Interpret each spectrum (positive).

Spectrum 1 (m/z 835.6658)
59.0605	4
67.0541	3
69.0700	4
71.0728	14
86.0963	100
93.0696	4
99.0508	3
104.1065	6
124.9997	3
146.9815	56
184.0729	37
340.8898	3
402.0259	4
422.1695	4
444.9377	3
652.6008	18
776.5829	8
Likely formula C47H93N2O6P ([M+Na]+, ion C47H93N2NaO6P+). Likely class: Sphingolipids. CE 27.5.
Fragment ions: 86.0963 C5H12N+; 93.0696 C7H9+; 104.1065 C5H14NO+; 146.9815 C2H5NaO4P+

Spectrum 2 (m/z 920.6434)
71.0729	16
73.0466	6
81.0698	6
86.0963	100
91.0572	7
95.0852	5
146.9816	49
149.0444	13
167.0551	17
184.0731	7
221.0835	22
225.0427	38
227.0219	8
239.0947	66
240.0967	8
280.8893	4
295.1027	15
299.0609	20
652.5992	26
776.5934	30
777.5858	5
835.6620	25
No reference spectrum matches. No confident formula. Low-mass fragments fit 149.0444 C5H9O5+, 95.0852 C7H11+, 86.0963 C5H12N+, 81.0698 C6H9+. CE 27.5.

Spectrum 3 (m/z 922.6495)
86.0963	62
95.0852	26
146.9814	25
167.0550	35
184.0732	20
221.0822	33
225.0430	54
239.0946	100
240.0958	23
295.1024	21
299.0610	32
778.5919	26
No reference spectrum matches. No confident formula. Low-mass fragments fit 95.0852 C7H11+, 86.0963 C5H12N+. CE 27.5.

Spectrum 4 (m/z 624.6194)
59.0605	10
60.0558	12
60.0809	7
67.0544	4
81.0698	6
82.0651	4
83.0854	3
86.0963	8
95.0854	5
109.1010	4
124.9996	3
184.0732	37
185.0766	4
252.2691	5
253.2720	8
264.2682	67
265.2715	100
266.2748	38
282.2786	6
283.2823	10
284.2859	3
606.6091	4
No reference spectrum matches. No confident formula. Low-mass fragments fit 86.0963 C5H12N+, 81.0698 C6H9+, 60.0809 C3H10N+, 59.0605 C2H7N2+. CE 27.5.

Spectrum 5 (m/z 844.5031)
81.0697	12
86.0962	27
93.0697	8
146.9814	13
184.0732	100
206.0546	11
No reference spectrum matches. No confident formula. Low-mass fragments fit 93.0697 C7H9+, 86.0962 C5H12N+, 81.0697 C6H9+. CE 27.5.

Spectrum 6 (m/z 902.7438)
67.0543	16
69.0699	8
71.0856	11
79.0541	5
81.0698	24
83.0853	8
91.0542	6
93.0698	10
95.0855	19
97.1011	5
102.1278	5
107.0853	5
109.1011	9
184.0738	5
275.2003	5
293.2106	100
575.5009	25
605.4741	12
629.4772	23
Tentative composition C55H100NO8+. CE 27.5.
Fragment ions: 67.0543 C5H7+; 69.0699 C5H9+; 71.0856 C5H11+; 79.0541 C6H7+; 81.0698 C6H9+; 83.0853 C6H11+; 91.0542 C7H7+; 93.0698 C7H9+; 95.0855 C7H11+; 97.1011 C7H13+; 107.0853 C8H11+; 109.1011 C8H13+; 275.2003 C18H27O2+; 293.2106 C18H29O3+; 629.4772 C39H65O6+

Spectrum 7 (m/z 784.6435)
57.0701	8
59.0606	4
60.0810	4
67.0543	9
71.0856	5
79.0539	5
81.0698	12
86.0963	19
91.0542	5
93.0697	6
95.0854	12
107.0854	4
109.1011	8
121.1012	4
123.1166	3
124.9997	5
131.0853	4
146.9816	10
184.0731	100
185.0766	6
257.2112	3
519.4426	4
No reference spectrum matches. No confident formula. Low-mass fragments fit 109.1011 C8H13+, 95.0854 C7H11+, 93.0697 C7H9+, 91.0542 C7H7+, 86.0963 C5H12N+, 81.0698 C6H9+, 67.0543 C5H7+, 57.0701 C4H9+. CE 27.5.

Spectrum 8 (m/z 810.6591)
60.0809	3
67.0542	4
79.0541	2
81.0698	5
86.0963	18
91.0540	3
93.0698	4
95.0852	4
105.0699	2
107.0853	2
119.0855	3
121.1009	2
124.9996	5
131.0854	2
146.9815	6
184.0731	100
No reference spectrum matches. No confident formula. Low-mass fragments fit 86.0963 C5H12N+, 81.0698 C6H9+. CE 27.5.
